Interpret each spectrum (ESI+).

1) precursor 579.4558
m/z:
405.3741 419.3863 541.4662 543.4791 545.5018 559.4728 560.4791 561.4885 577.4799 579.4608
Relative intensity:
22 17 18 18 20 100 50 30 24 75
Precursor loses HCl to 543.4791. Eluted at 6.1 min.

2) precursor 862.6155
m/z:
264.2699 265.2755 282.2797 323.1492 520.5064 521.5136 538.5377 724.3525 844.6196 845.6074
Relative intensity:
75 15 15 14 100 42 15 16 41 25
Ion C46H88NO13+, likely [M+H]+ of C46H87NO13; structure open. Class: Sphingolipids. A better scan would help confirm this. (p = 0.92). Eluted at 6.1 min.

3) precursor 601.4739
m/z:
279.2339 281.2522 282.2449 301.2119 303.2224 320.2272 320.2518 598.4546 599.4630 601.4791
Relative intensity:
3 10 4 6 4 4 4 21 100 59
Best ion formula, uncertain: C36H66NaO5+. Another ion of the same compound would help confirm this. Eluted at 6.1 min.

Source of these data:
Organism or sample type: Homo sapiens
MS platform: maXis
Preparation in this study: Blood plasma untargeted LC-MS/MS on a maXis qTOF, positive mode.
Sample: time: 000 min after dosing; treatment: probe drugs (omeprazole, dextromethorphan, caffeine, midazolam); material: blood plasma; method: LC-MS/MS positive mode maXis; clinical group: before antibiotics
Data set: INN - Drug Metabolism Blood
